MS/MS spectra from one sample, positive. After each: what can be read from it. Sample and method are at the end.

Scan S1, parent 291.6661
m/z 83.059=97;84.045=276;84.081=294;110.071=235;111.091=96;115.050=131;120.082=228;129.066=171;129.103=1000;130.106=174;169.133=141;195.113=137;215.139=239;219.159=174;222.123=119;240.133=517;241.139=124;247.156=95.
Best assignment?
Fragments with one fitting formula: 84.081 C5H10N+, 84.045 C4H6NO+. Commonly read as 84.081 (lysine or pipecolate immonium), 84.045 (glutamate or glutamine fragment), though other structures fit. No confident formula. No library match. Retention time: 2.0 min.

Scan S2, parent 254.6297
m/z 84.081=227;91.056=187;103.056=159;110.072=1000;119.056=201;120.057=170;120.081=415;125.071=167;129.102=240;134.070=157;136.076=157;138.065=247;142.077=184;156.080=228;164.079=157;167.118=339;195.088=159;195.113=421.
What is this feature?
No confident formula. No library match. Retention time: 2.0 min.

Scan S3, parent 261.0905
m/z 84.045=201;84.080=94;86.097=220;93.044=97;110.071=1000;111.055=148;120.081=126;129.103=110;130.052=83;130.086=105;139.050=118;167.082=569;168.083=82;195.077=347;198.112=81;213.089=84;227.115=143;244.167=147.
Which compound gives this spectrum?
Tentatively PyroGlu-Met, CSCCC(NC(=O)C1CCC(=O)N1)C(=O)O or a related isomer (C10H16N2O4S, [M+H]+). Estimated probability 0.58. Retention time: 2.0 min.
Peaks:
  198.112 = C10H16NO3+ (HNOS lost)
  195.077 = C9H11N2O3+ (CH6OS lost)
  167.082 = C8H11N2O2+ (C2H6O2S lost)
  139.050 = C6H7N2O2+ (C4H10O2S lost)
  130.086 = C6H12NO2+ (C4H5NO2S lost)
  129.103 = C6H13N2O+ (C4H4O3S lost)
  120.081 = C8H10N+ (C2H7NO4S lost)
  111.055 = C5H7N2O+ (C5H10O3S lost)
  93.044 = C5H5N2+ (C5H12O4S lost)
  86.097 = C5H12N+ (C5H5NO4S lost)
  84.080 = C5H10N+ (C5H7NO4S lost)
  84.045 = C4H6NO+ (C6H11NO3S lost)
Ranked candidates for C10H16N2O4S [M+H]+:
  PyroGlu-Met, CSCCC(NC(=O)C1CCC(=O)N1)C(=O)O: 22%
  none of these: 78%

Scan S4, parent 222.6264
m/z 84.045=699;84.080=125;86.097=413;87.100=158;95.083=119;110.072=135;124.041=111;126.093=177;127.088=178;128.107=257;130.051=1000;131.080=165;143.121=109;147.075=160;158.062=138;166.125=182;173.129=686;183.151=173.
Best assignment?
No confident formula. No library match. Retention time: 2.0 min.

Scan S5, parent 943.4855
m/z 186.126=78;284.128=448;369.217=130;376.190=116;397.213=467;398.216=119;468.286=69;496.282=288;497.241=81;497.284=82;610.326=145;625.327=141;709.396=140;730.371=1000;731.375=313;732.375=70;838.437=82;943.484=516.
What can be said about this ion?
Tentative composition C40H67N10O16+. Estimated probability 0.55. Retention time: 3.1 min.
Peaks:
  943.484 = C40H67N10O16+ precursor
  186.126 = C13H16N+

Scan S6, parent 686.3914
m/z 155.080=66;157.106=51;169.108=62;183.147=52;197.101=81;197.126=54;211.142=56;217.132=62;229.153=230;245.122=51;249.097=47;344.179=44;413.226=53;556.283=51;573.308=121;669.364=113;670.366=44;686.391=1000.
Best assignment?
Tentatively CCC(C)C(NC(=O)C1CCCN1C(=O)C(Cc1ccccc1)NC(=O)C1CCCN1C(=O)CNC(=O)C(N)CCCNC(=N)N)C(=O)O or a related isomer (C33H51N9O7, [M+H]+). Class: Polypeptides. Estimated probability 0.51. Retention time: 3.6 min.
Peaks:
  686.391 = C33H52N9O7+ precursor
  169.108 = C7H13N4O+
Ranked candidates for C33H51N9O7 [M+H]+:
  CCC(C)C(NC(=O)C1CCCN1C(=O)C(Cc1ccccc1)NC(=O)C1CCCN1C(=O)CNC(=O)C(N)CCCNC(=N)N)C(=O)O: 36%
  none of these: 64%

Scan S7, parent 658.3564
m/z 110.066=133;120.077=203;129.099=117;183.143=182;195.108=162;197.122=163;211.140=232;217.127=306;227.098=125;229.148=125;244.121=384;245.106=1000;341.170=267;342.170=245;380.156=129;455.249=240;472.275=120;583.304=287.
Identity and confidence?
No confident formula. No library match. Retention time: 4.5 min.

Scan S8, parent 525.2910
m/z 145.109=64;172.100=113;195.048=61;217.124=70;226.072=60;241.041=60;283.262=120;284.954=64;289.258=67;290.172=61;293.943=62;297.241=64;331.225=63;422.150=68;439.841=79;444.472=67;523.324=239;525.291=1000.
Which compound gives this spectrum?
No confident formula. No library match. Retention time: 8.2 min.

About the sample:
Source given for the study: environmental samples
Acquired on: maXis
Preparation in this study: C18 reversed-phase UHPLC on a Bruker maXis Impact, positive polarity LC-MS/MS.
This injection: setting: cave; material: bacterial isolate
Project: Cave Bacteria Metabolic Profiling
Tags: Cave Bacteria
